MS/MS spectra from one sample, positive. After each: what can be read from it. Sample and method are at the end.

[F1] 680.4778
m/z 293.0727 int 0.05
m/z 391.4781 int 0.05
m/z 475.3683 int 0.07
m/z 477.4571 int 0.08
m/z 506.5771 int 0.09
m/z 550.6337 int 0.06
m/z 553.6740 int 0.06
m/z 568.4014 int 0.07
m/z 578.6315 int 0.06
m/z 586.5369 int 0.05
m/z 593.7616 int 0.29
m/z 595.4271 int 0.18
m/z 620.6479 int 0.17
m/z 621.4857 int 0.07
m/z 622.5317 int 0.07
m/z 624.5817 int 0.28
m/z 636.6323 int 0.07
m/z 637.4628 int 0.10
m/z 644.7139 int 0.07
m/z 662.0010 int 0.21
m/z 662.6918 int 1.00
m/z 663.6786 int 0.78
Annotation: Best ion formula, uncertain: C42H67NO4P+. Another ion of the same compound would help confirm this. tR 83.2 min.

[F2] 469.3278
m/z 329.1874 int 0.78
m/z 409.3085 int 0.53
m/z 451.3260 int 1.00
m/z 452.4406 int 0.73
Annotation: Best ion formula, uncertain: C28H46NaO4+. Another ion of the same compound would help confirm this. tR 83.2 min.

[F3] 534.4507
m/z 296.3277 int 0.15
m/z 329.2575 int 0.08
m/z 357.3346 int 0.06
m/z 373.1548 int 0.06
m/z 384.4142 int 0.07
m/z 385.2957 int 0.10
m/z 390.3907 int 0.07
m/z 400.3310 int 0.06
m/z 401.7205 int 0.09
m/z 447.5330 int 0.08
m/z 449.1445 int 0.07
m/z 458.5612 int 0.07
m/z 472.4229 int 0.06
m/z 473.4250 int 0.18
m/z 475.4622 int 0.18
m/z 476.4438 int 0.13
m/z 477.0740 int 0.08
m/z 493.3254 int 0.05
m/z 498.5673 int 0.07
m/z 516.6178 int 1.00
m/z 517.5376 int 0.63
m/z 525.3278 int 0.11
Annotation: Best ion formula, uncertain: C33H60NO4+. This scan alone may not settle the call. tR 83.3 min.

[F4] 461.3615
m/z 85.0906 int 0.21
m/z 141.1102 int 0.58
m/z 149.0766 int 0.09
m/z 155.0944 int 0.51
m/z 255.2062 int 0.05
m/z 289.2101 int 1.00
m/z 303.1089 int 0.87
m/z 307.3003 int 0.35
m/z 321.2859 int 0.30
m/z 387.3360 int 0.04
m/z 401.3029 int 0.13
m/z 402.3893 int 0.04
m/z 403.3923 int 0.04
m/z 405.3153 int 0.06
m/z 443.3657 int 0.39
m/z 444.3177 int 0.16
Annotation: Best ion formula, uncertain: C29H49O4+. This scan alone may not settle the call. Some main peaks are unassigned, so the spectrum may be mixed. tR 83.4 min.

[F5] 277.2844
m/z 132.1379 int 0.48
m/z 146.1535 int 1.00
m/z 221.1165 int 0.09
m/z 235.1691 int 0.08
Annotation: Fragments with one fitting formula: 146.1535 C8H20NO+, 132.1379 C7H18NO+. No confident formula. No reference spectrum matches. tR 83.4 min.

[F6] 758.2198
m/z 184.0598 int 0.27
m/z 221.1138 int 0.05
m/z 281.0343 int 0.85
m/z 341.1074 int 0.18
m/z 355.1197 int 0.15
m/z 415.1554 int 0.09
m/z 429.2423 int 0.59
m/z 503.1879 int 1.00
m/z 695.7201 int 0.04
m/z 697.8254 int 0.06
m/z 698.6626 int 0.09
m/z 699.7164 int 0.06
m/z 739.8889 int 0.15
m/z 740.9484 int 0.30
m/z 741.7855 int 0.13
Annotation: Likely siloxane background ion. This scan alone may not settle the call. tR 83.4 min.

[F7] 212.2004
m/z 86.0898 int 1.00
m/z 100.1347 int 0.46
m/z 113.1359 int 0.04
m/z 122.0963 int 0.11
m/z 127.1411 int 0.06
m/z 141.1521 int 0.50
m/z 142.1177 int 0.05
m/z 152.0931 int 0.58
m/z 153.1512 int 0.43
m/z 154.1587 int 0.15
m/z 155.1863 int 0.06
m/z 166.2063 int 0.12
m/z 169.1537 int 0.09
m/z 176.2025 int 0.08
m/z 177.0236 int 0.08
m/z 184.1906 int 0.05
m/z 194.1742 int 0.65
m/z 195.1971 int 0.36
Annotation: Likely formula C13H25NO ([M+H]+, ion C13H26NO+). Some main peaks are unassigned, so the spectrum may be mixed. tR 83.5 min.

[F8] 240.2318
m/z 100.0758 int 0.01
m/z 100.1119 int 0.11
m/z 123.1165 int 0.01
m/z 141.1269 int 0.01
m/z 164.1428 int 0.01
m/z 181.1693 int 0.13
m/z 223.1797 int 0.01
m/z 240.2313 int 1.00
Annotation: Best ion formula, uncertain: C15H30NO+. tR 83.5 min.

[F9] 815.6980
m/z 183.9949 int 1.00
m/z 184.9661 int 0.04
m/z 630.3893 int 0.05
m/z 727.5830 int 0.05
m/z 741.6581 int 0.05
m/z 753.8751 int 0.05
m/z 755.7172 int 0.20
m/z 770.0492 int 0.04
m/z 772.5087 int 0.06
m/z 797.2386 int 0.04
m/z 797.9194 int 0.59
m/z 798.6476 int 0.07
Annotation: Best ion formula, uncertain: C47H96N2O6P+. tR 83.6 min.

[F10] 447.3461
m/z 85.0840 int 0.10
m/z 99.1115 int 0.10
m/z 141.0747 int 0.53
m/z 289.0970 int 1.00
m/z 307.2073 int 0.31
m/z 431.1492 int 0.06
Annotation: Best ion formula, uncertain: C28H47O4+. This scan alone may not settle the call. Some main peaks are unassigned, so the spectrum may be mixed. tR 83.6 min.

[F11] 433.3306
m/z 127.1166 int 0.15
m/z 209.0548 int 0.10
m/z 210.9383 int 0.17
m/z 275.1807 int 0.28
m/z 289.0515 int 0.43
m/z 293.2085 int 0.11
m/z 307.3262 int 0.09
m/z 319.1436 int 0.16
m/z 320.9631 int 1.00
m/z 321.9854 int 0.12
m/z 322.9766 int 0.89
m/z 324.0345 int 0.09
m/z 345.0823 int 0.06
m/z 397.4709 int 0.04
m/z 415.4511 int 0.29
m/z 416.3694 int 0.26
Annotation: Best ion formula, uncertain: C27H45O4+. Some main peaks are unassigned, so the spectrum may be mixed. tR 83.7 min.

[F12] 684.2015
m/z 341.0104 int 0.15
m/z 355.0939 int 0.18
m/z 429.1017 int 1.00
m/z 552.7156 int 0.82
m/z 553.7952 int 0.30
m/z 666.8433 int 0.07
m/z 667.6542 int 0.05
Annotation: Likely siloxane background ion. This scan alone may not settle the call. tR 83.7 min.

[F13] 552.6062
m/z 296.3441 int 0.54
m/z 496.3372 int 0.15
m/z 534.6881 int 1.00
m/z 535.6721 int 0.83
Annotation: Likely inorganic or metal-containing ion. tR 83.8 min.

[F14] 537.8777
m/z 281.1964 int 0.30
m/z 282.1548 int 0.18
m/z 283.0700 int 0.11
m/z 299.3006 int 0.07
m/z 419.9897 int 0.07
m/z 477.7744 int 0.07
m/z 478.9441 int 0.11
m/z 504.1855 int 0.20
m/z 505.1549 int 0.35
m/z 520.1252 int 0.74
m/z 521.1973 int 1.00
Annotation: Likely inorganic or metal-containing ion. This scan alone may not settle the call. tR 83.8 min.

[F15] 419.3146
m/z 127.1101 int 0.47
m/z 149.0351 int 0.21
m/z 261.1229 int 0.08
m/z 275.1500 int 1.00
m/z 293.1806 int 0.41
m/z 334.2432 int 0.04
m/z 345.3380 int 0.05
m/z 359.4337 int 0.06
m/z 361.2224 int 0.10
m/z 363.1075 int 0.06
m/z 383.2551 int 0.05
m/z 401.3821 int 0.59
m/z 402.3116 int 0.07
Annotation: Best ion formula, uncertain: C26H43O4+. Some main peaks are unassigned, so the spectrum may be mixed. tR 83.8 min.

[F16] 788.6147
m/z 184.0488 int 1.00
m/z 185.0588 int 0.06 assignment C12H9O2+
m/z 603.6761 int 0.22 assignment C43H87+
m/z 728.6904 int 0.09
m/z 729.8353 int 0.06
m/z 770.0769 int 0.10
m/z 770.9403 int 0.33
m/z 771.7959 int 0.12
Annotation: Best ion formula, uncertain: C44H87NO8P+. Class: Glycerophospholipids. tR 83.9 min.

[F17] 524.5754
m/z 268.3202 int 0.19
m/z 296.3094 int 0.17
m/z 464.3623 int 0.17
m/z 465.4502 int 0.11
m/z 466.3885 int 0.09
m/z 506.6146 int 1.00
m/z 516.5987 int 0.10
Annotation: Best ion formula, uncertain: C35H74NO+. tR 83.9 min.

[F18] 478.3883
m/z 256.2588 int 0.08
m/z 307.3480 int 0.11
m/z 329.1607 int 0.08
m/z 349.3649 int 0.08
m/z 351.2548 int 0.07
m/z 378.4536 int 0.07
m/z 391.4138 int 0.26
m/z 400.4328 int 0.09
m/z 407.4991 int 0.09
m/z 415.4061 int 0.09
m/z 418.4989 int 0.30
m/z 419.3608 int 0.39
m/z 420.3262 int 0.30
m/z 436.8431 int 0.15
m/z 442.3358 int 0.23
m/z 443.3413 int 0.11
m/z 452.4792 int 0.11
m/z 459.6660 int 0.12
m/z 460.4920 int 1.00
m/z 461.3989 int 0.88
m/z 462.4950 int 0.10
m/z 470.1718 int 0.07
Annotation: Best ion formula, uncertain: C29H52NO4+. tR 83.9 min.

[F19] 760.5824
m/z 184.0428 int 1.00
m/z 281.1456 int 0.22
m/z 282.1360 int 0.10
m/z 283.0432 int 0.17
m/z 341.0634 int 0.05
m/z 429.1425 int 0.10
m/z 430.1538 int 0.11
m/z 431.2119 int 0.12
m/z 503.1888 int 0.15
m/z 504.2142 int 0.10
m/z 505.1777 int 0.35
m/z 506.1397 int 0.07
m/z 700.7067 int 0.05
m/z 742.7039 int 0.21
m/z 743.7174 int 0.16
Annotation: Best ion formula, uncertain: C42H83NO8P+. tR 84.0 min.

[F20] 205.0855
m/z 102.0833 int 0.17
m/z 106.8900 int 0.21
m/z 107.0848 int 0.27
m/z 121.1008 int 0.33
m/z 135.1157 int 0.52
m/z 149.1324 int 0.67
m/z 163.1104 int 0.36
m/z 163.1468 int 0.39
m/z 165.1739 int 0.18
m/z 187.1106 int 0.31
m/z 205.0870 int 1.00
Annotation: Best ion formula, uncertain: C12H13O3+. This scan alone may not settle the call. tR 84.1 min.

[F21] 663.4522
m/z 439.2015 int 0.12 assignment C26H32O4P+
m/z 495.2636 int 1.00 assignment C30H40O4P+
m/z 551.3264 int 0.75 assignment C34H48O4P+
m/z 607.3889 int 0.23 assignment C38H56O4P+ loss of C4H8
Annotation: [M+H]+ of C42H63O4P; probably Tris(2,4-di-tert-butylphenyl)phosphate, CC(C)(C)c1ccc(OP(=O)(Oc2ccc(C(C)(C)C)cc2C(C)(C)C)Oc2ccc(C(C)(C)C)cc2C(C)(C)C)c(C(C)(C)C)c1 or a near isomer. Class: Organic phosphoric acids and derivatives. tR 84.1 min.
Possible structures for C42H63O4P [M+H]+ (probability): Tris(2,4-di-tert-butylphenyl)phosphate, CC(C)(C)c1ccc(OP(=O)(Oc2ccc(C(C)(C)C)cc2C(C)(C)C)Oc2ccc(C(C)(C)C)cc2C(C)(C)C)c(C(C)(C)C)c1, p=49%; tris(3,5-ditert-butylphenyl) phosphate, CC(C)(C)c1cc(OP(=O)(Oc2cc(C(C)(C)C)cc(C(C)(C)C)c2)Oc2cc(C(C)(C)C)cc(C(C)(C)C)c2)cc(C(C)(C)C)c1, p=4%; not listed, p=47%

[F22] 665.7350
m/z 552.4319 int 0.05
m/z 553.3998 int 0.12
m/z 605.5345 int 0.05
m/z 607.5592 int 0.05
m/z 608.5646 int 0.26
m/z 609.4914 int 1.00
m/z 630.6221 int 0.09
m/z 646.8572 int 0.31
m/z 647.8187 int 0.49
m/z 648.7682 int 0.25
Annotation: Likely inorganic or metal-containing ion. This scan alone may not settle the call. tR 84.1 min.

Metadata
Source: Homo sapiens
MS platform: LTQ Orbitrap Velos
Material: primary lung fibroblasts
Method: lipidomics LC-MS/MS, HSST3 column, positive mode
Time: 0 h
Treatment: mock infection (control)
Data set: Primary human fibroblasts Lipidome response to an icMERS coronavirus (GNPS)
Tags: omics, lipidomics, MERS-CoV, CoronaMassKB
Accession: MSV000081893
